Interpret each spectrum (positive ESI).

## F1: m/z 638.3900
m/z 109.101, i 0.15, id C8H13+
m/z 134.141, i 0.09
m/z 151.076, i 1.00, id C9H11O2+
m/z 152.079, i 0.10
m/z 163.149, i 0.08, id C12H19+
m/z 165.091, i 0.13, id C10H13O2+
m/z 171.930, i 0.09
m/z 175.076, i 0.14, id C11H11O2+
m/z 191.107, i 0.42, id C12H15O2+
m/z 192.111, i 0.09
m/z 203.180, i 0.11, id C15H23+
m/z 205.123, i 0.16, id C13H17O2+
m/z 217.086, i 0.12, id C13H13O3+
m/z 265.845, i 0.09
m/z 288.921, i 0.09
m/z 426.320, i 0.09
m/z 543.249, i 0.09
m/z 582.452, i 0.11
Identity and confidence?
Tentative composition C34H56NO10+. Confidence 0.65. Retention 4.8 min.

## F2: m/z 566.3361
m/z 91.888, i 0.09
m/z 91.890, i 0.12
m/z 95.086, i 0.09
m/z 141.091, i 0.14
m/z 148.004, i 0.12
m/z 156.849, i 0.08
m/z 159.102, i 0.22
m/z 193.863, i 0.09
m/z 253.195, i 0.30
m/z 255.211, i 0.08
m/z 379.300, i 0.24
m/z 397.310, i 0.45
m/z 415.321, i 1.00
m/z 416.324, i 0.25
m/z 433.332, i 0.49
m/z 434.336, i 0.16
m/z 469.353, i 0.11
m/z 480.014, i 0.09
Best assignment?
Tentative composition C27H52NO9S+. This scan alone may not settle the call. Retention 3.8 min.

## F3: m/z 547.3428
m/z 81.070, i 0.09, id C6H9+
m/z 126.022, i 1.00, id C2H8NO3S+
m/z 145.101, i 0.22, id C11H13+
m/z 147.117, i 0.12, id C11H15+
m/z 159.117, i 0.19, id C12H15+
m/z 213.164, i 0.18, id C16H21+
m/z 222.080, i 0.20, id C8H16NO4S+
m/z 223.148, i 0.15
m/z 227.180, i 0.17, id C17H23+
m/z 241.159, i 0.19, id C17H21O+
m/z 333.257, i 0.09
m/z 351.269, i 0.30
m/z 352.272, i 0.10
m/z 397.310, i 0.14
m/z 415.322, i 0.18
m/z 476.283, i 0.94, id C27H42NO4S+
m/z 477.286, i 0.37
m/z 494.294, i 0.18, id C27H44NO5S+
What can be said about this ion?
Likely formula C27H47NO7S ([M+NH4]+, ion C27H51N2O7S+). Likely class: Steroids and steroid derivatives. Confidence 0.88. Retention 3.8 min.
Candidates for C27H47NO7S [M+NH4]+, with the chance of each: CC(CCCC(=O)NCCS(=O)(=O)O)C1CCC2C3C(O)CC4CC(O)CCC4(C)C3CC(O)C12C (in silico) (12%) | not listed (88%)

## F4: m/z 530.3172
m/z 81.070, i 0.11, id C6H9+
m/z 95.086, i 0.17, id C7H11+
m/z 126.022, i 1.00, id C2H8NO3S+
m/z 131.086, i 0.12, id C10H11+
m/z 133.102, i 0.14, id C10H13+
m/z 135.117, i 0.15, id C10H15+
m/z 138.022, i 0.21, id C3H8NO3S+
m/z 145.101, i 0.15, id C11H13+
m/z 147.117, i 0.17, id C11H15+
m/z 156.033, i 0.96, id C3H10NO4S+
m/z 161.133, i 0.10, id C12H17+
m/z 201.164, i 0.19, id C15H21+
m/z 213.164, i 0.16, id C16H21+
m/z 339.269, i 0.11, id C24H35O+
m/z 351.269, i 0.10, id C25H35O+
m/z 476.283, i 0.24, id C27H42NO4S+
m/z 477.287, i 0.14
m/z 494.294, i 0.28, id C27H44NO5S+
Best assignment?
Tentative composition C27H48NO7S+. Likely class: Steroids and steroid derivatives. Confidence 0.57. Retention 3.9 min.

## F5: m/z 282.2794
m/z 55.055, i 0.06, id C4H7+
m/z 56.050, i 0.09, id C3H6N+
m/z 57.070, i 0.10, id C4H9+
m/z 69.070, i 0.12, id C5H9+
m/z 71.086, i 0.05, id C5H11+
m/z 73.029, i 0.04
m/z 81.070, i 0.05, id C6H9+
m/z 83.086, i 0.13, id C6H11+
m/z 89.060, i 0.08
m/z 93.070, i 0.05, id C7H9+
m/z 95.086, i 0.08, id C7H11+
m/z 97.102, i 0.09, id C7H13+
m/z 109.102, i 0.04, id C8H13+
m/z 133.086, i 0.06
m/z 240.269, i 0.06, id C16H34N+
m/z 252.269, i 0.12, id C17H34N+
m/z 264.268, i 0.10, id C18H34N+
m/z 282.279, i 1.00, id precursor
Which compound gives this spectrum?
Likely formula C18H37NO2 ([M+H-H2O]+, ion C18H36NO+). Confidence 0.82. Retention 4.8 min.

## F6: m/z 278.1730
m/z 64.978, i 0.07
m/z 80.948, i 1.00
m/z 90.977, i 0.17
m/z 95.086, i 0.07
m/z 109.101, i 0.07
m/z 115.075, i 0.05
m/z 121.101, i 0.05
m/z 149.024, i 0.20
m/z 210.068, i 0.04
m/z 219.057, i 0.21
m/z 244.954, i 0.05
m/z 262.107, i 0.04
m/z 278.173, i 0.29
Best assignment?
The ion is C14H25NNaO3+. Another ion of the same compound would help confirm this. Some main peaks are unassigned, so the spectrum may be mixed. Retention 4.7 min.

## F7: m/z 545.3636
m/z 81.070, i 0.07, id C6H9+
m/z 91.888, i 0.06
m/z 91.891, i 0.08
m/z 121.101, i 0.06, id C9H13+
m/z 126.022, i 0.39, id C2H8NO3S+
m/z 147.117, i 0.06, id C11H15+
m/z 149.133, i 0.09, id C11H17+
m/z 161.133, i 0.07, id C12H17+
m/z 175.148, i 0.10, id C13H19+
m/z 189.164, i 0.06, id C14H21+
m/z 201.164, i 0.22, id C15H21+
m/z 208.064, i 0.13, id C7H14NO4S+
m/z 215.179, i 0.12, id C16H23+
m/z 321.258, i 0.11, id C16H37N2O2S+
m/z 339.269, i 0.14
m/z 464.283, i 1.00, id C26H42NO4S+
m/z 465.287, i 0.38
m/z 466.286, i 0.06
What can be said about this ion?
Tentative composition C28H53N2O6S+. Confidence 0.52. Retention 4.0 min.
Candidates for C28H49NO6S [M+NH4]+, with the chance of each: CCOC1CCC2(C)C(C1)CC(O)C1C2CCC2(C)C(C(C)CCC(=O)NCCS(=O)(=O)O)CCC12 (10%) | COC1CCC2(C)C(C1)CC(OC)C1C2CCC2(C)C(C(C)CCC(=O)NCCS(=O)(=O)O)CCC12 (9%) | CCOC1CC2CC(O)CCC2(C)C2CCC3(C)C(C(C)CCC(=O)NCCS(=O)(=O)O)CCC3C12 (4%) | not listed (77%)

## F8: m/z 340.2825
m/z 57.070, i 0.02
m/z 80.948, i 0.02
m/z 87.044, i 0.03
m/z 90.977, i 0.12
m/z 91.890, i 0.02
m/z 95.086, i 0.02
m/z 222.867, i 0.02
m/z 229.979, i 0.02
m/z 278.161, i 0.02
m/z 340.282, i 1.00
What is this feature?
The ion is C18H39NNaO3+. Another ion of the same compound would help confirm this. Retention 4.7 min.

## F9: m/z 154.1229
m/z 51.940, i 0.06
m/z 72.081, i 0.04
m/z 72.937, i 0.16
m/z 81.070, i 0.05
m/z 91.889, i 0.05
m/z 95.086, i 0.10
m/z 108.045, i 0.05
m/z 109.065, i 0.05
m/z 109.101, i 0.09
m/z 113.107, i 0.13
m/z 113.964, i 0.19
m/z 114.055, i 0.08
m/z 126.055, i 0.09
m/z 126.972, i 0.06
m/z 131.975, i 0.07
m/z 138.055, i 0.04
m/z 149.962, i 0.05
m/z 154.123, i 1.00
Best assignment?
Tentative composition C9H16NO+. Retention 4.3 min.

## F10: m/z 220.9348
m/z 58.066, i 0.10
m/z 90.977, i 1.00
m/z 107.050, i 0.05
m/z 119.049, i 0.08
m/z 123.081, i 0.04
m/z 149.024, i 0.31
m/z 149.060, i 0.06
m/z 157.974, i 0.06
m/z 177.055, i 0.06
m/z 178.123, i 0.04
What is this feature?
Reads as inorganic or metal-containing ion. This scan alone may not settle the call. Confidence 0.78. Retention 4.4 min.

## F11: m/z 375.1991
m/z 57.070, i 0.08, id C4H9+
m/z 127.021, i 0.01, id C6H7OS+
m/z 155.016, i 0.03, id C7H7O2S+
m/z 211.079, i 0.11, id C11H15O2S+
m/z 212.082, i 0.01
m/z 302.134, i 0.02
m/z 319.136, i 0.05, id C18H23O3S+
m/z 320.139, i 0.01
m/z 343.173, i 0.06, id C21H27O2S+
m/z 344.176, i 0.02
m/z 358.196, i 0.25, id C22H30O2S+•
m/z 359.200, i 0.07
m/z 375.199, i 1.00, id precursor
Annotation?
Likely formula C22H30O3S ([M+H]+, ion C22H31O3S+). Confidence 0.76. Retention 4.8 min.
Candidates for C22H30O3S [M+H]+, with the chance of each: Cc1cc(O)c(C(C)(C)C)cc1S(=O)c1cc(C(C)(C)C)c(O)cc1C (36%) | Cc1cc(S(=O)c2cc(C)c(O)c(C(C)(C)C)c2)cc(C(C)(C)C)c1O (18%) | not listed (46%)

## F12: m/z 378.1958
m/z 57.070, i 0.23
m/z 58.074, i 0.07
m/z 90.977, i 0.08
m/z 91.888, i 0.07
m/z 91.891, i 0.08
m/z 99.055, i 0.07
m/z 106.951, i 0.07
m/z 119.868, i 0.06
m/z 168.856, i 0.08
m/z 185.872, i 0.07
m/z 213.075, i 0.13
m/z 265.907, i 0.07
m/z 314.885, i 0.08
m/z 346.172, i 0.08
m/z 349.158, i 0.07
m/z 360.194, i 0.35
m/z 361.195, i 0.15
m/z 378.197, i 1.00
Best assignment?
Fragments with one fitting formula: 99.055 C4H7N2O+, 57.070 C4H9+. Formula: undetermined. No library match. Retention 4.9 min.

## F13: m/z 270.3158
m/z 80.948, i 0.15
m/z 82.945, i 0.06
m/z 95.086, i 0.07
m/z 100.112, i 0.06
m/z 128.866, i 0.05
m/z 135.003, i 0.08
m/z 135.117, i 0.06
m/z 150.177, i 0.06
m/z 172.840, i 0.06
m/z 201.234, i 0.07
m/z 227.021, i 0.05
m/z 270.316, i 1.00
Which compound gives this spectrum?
Tentative composition C18H40N+. Retention 4.9 min.

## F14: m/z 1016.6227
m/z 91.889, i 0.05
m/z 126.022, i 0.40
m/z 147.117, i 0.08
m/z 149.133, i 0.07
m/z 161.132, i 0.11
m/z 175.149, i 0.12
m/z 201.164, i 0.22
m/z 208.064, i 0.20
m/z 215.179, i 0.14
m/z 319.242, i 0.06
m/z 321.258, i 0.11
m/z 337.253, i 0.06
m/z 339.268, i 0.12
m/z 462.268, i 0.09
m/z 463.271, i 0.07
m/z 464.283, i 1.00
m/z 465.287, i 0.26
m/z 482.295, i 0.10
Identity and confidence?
Fragments with one fitting formula: 161.132 C12H17+, 149.133 C11H17+, 147.117 C11H15+. Formula: undetermined. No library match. Retention 4.0 min.

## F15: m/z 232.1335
m/z 95.086, i 0.03, id C7H11+
m/z 106.945, i 0.03
m/z 151.033, i 0.11
m/z 187.113, i 0.05, id C13H15O+
m/z 198.944, i 0.03
m/z 204.102, i 0.81, id C12H14NO2+
m/z 205.106, i 0.09
m/z 208.956, i 0.05
m/z 232.133, i 1.00, id precursor
Annotation?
Likely formula C14H17NO2 ([M+H]+, ion C14H18NO2+). This scan alone may not settle the call. Confidence 0.74. Retention 4.0 min.

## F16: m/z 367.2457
m/z 60.081, i 0.16
m/z 69.070, i 0.04, id C5H9+
m/z 72.081, i 0.04
m/z 81.070, i 0.07, id C6H9+
m/z 85.029, i 1.00, id C4H5O2+
m/z 90.977, i 0.05
m/z 95.086, i 0.05, id C7H11+
m/z 96.922, i 0.04
m/z 109.102, i 0.05, id C8H13+
m/z 121.102, i 0.04, id C9H13+
m/z 135.117, i 0.04, id C10H15+
m/z 163.148, i 0.05, id C12H19+
m/z 186.912, i 0.04
m/z 189.165, i 0.07, id C14H21+
m/z 367.246, i 0.68, id precursor
What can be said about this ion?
Tentative composition C19H36NaO5+. This scan alone may not settle the call. Confidence 0.74. Retention 4.4 min.
Candidates for C19H36O5 [M+Na]+, with the chance of each: bempedoic acid, CC(C)(CCCCCC(O)CCCCCC(C)(C)C(=O)O)C(=O)O (18%) | not listed (82%)

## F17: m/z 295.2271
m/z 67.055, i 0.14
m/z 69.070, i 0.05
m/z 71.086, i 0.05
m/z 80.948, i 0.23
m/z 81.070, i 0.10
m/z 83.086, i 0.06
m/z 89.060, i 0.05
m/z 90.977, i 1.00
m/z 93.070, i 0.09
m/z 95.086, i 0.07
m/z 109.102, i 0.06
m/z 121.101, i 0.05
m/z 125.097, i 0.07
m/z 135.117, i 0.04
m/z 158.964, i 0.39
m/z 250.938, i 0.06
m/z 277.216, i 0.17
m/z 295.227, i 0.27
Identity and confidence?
Likely formula C18H30O3 ([M+H]+, ion C18H31O3+). Some main peaks are unassigned, so the spectrum may be mixed. Retention 4.5 min.

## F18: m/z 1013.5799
m/z 91.888, i 0.10
m/z 91.891, i 0.08
m/z 107.086, i 0.08, id C8H11+
m/z 126.022, i 0.76, id C2H8NO3S+
m/z 159.117, i 0.07, id C12H15+
m/z 208.064, i 0.12, id C7H14NO4S+
m/z 209.133, i 0.23
m/z 213.164, i 0.08, id C16H21+
m/z 227.143, i 0.13, id C16H19O+
m/z 227.180, i 0.11, id C17H23+
m/z 241.195, i 0.09, id C18H25+
m/z 308.762, i 0.08
m/z 319.242, i 0.28
m/z 337.253, i 0.66
m/z 338.256, i 0.14
m/z 462.268, i 1.00, id C26H40NO4S+
m/z 463.272, i 0.25
m/z 480.277, i 0.31
What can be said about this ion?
Tentative composition C52H89N2O13S2+. Another ion of the same compound would help confirm this. Confidence 0.87. Retention 3.7 min.

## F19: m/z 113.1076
m/z 55.055, i 0.05, id C4H7+
m/z 58.066, i 0.13, id C3H8N+
m/z 62.024, i 0.04
m/z 70.065, i 0.79, id C4H8N+
m/z 71.029, i 1.00
m/z 72.081, i 0.29, id C4H10N+
m/z 72.937, i 0.13
m/z 79.054, i 0.06
m/z 80.035, i 0.24
m/z 85.076, i 0.13, id C4H9N2+
m/z 86.060, i 0.06
m/z 90.948, i 0.07
m/z 96.081, i 0.70, id C6H10N+
m/z 97.084, i 0.05
m/z 100.024, i 0.06
m/z 113.108, i 0.41, id precursor
What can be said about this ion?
Likely formula C6H12N2 ([M+H]+, ion C6H13N2+). Confidence 0.90. Retention 4.1 min.

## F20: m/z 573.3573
m/z 81.070, i 0.16, id C6H9+
m/z 95.086, i 0.17, id C7H11+
m/z 109.101, i 0.16, id C8H13+
m/z 126.022, i 1.00, id C2H8NO3S+
m/z 145.101, i 0.16, id C11H13+
m/z 159.117, i 0.24, id C12H15+
m/z 161.133, i 0.24, id C12H17+
m/z 199.149, i 0.14, id C15H19+
m/z 211.149, i 0.13, id C16H19+
m/z 253.195, i 0.30, id C19H25+
m/z 269.190, i 0.29, id C19H25O+
m/z 377.284, i 0.27
m/z 395.295, i 0.21
m/z 502.299, i 0.24, id C29H44NO4S+
m/z 504.315, i 0.22
m/z 520.311, i 0.34, id C29H46NO5S+
m/z 521.313, i 0.14
m/z 522.326, i 0.21
Identity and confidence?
Likely formula C29H49NO7S ([M+NH4]+, ion C29H53N2O7S+). Confidence 0.87. Retention 3.8 min.

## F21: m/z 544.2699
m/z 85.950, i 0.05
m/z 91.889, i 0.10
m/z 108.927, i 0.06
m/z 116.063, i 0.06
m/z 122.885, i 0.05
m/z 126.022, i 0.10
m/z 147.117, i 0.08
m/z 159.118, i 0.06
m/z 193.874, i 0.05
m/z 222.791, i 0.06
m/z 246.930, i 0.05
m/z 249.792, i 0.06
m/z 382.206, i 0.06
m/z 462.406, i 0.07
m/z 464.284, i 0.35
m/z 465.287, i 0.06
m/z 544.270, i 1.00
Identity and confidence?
Fragments with one fitting formula: 159.118 C12H15+, 147.117 C11H15+. Formula: undetermined. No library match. Retention 4.0 min.

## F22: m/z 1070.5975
m/z 105.857, i 0.06
m/z 148.004, i 1.00
m/z 319.243, i 0.07
m/z 337.254, i 0.09
m/z 338.258, i 0.08, id C20H33N3Na+
m/z 359.235, i 0.07
m/z 395.255, i 0.20
m/z 411.030, i 0.06
m/z 413.267, i 0.26
m/z 484.247, i 0.17
m/z 502.259, i 0.18
m/z 503.261, i 0.09
m/z 520.271, i 0.12
m/z 538.285, i 0.37
m/z 539.288, i 0.15
m/z 744.433, i 0.07
m/z 794.799, i 0.07
m/z 816.515, i 0.07
What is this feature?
Tentative composition C52H93N3NaO14S2+. Another ion of the same compound would help confirm this. Confidence 0.88. Retention 3.6 min.

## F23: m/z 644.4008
m/z 81.070, i 0.11, id C6H9+
m/z 95.086, i 0.11, id C7H11+
m/z 109.101, i 0.06, id C8H13+
m/z 121.102, i 0.06, id C9H13+
m/z 135.117, i 0.11, id C10H15+
m/z 147.117, i 0.06, id C11H15+
m/z 163.148, i 0.07, id C12H19+
m/z 175.149, i 0.08, id C13H19+
m/z 189.164, i 0.09, id C14H21+
m/z 201.165, i 0.06, id C15H21+
m/z 203.179, i 0.06, id C15H23+
m/z 215.179, i 0.14, id C16H23+
m/z 229.195, i 0.06, id C17H25+
m/z 243.211, i 0.06, id C18H27+
m/z 257.227, i 0.06, id C19H29+
m/z 397.310, i 0.10
m/z 415.321, i 1.00, id C27H43O3+
m/z 416.324, i 0.30
Annotation?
Likely formula C33H54O11 ([M+NH4]+, ion C33H58NO11+). Confidence 0.89. Retention 4.5 min.

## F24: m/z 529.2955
m/z 126.022, i 1.00, id C2H8NO3S+
m/z 147.117, i 0.21, id C11H15+
m/z 175.112, i 0.41, id C12H15O+
m/z 208.064, i 0.17, id C7H14NO4S+
m/z 215.143, i 0.17, id C15H19O+
m/z 227.143, i 0.17, id C16H19O+
m/z 281.227, i 0.15, id C21H29+
m/z 299.237, i 0.33, id C21H31O+
m/z 300.241, i 0.17
m/z 333.222, i 0.38
m/z 335.237, i 0.17
m/z 351.232, i 0.76
m/z 352.236, i 0.16
m/z 369.243, i 0.49
m/z 370.246, i 0.16
m/z 476.248, i 0.32, id C26H38NO5S+
m/z 478.263, i 0.16
m/z 494.257, i 0.40, id C26H40NO6S+
What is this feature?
Tentative composition C26H45N2O7S+. Confidence 0.53. Retention 3.8 min.

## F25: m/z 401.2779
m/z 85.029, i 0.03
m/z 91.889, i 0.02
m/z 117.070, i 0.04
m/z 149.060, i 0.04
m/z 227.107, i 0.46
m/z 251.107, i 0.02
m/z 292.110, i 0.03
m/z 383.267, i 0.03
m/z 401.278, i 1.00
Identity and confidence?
Tentative composition C22H38N2NaO3+. Another ion of the same compound would help confirm this. Retention 3.9 min.

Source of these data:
Source: Mus musculus
Acquired on: Q Exactive
Study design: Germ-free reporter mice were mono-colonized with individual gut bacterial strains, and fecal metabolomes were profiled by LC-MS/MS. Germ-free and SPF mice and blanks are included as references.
Run details: material: feces; treatment: mono-colonized with Prevotella bivia
Study: Mono-Colonized GF Reporter Mice
MassIVE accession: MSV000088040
